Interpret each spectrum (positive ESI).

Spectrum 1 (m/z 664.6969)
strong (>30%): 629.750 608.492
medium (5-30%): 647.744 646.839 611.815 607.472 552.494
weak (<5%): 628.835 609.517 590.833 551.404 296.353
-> Ion formula probably C44H90NO2+. A better scan would help confirm this. Much of the strong signal is not assigned to this ion. RT 4126 s.

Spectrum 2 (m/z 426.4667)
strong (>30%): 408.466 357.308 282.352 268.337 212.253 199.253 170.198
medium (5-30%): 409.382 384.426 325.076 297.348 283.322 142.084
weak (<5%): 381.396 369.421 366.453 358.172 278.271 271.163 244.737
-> The ion is C28H60NO+. A better scan would help confirm this. Much of the strong signal is not assigned to this ion. RT 4115 s.

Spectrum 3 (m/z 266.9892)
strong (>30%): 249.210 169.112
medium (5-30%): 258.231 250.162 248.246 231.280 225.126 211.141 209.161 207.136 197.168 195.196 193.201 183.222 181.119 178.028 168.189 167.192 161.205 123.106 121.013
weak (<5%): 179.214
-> Likely inorganic or metal-containing ion. A better scan would help confirm this. Confidence 0.78. RT 4120 s.

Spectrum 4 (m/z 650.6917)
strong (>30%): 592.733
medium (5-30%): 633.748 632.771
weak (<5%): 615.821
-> Likely inorganic or metal-containing ion. Confidence 0.80. RT 4123 s.

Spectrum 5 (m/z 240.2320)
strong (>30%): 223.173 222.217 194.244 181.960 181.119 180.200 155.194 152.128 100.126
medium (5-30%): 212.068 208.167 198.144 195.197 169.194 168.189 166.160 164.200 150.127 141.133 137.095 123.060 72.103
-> Ion formula probably C15H30NO+. Much of the strong signal is not assigned to this ion. RT 4129 s.

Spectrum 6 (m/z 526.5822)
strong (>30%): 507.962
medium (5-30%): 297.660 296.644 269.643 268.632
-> Likely inorganic or metal-containing ion. A better scan would help confirm this. Confidence 0.78. RT 4072 s.

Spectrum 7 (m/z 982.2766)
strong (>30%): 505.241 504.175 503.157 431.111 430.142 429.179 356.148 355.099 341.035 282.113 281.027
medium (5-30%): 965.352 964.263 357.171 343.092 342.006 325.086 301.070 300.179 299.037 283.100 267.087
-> Likely siloxane background ion. A better scan would help confirm this. Confidence 0.93. RT 4064 s.

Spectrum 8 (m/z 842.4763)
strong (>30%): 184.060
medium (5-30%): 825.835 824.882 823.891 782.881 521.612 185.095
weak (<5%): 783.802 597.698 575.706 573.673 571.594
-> Ion formula probably C41H64N9O10+. A better scan would help confirm this. Confidence 0.72. RT 4136 s.
Peak formulas, by exact mass: 184.060: C8H10NO4+
Chance of each structure for C41H63N9O10 [M+H]+: NCCCC(CC(=O)NC1CCCCC1C(=O)NC(CC(=O)NC(CCC(=O)O)CC(=O)O)Cc1c[nH]c2ccccc12)NC(=O)CC(CO)NC(=O)C1CNCCC1N 0.11; not listed 0.89

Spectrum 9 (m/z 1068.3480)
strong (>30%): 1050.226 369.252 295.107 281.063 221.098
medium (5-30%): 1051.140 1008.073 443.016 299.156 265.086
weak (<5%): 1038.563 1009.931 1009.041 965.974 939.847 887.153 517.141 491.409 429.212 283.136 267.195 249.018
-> Likely siloxane background ion. A better scan would help confirm this. Confidence 0.93. RT 4148 s.

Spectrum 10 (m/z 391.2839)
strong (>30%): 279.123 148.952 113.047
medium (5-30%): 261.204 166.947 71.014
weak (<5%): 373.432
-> Ion formula probably C24H39O4+. A better scan would help confirm this. Much of the strong signal is not assigned to this ion. RT 4112 s.

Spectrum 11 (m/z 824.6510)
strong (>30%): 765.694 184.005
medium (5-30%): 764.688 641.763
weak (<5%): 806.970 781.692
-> Ion formula probably C48H91NO7P+. A better scan would help confirm this. Much of the strong signal is not assigned to this ion. RT 4079 s.

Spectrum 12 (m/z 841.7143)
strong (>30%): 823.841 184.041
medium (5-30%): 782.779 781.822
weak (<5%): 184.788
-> The ion is C49H98N2O6P+. A better scan would help confirm this. RT 4138 s.

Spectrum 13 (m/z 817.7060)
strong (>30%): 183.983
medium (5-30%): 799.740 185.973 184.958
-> Ion formula probably C47H96N2O6P+. The selected precursor is its M+2 isotope peak. RT 4132 s.

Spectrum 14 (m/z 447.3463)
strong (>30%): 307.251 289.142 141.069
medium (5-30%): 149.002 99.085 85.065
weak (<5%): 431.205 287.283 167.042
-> Ion formula probably C28H47O4+. A better scan would help confirm this. Much of the strong signal is not assigned to this ion. RT 4069 s.

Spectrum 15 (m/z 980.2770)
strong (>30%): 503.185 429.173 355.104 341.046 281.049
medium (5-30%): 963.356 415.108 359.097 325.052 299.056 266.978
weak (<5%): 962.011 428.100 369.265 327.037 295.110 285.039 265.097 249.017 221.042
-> Likely siloxane background ion. A better scan would help confirm this. Confidence 0.93. RT 4064 s.

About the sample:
Species: Homo sapiens
Mass spectrometer: LTQ Orbitrap Velos
Material: primary lung fibroblasts
Method: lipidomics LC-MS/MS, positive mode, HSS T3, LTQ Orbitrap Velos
Time: 36 h
Treatment: mock infection (no virus)
Study: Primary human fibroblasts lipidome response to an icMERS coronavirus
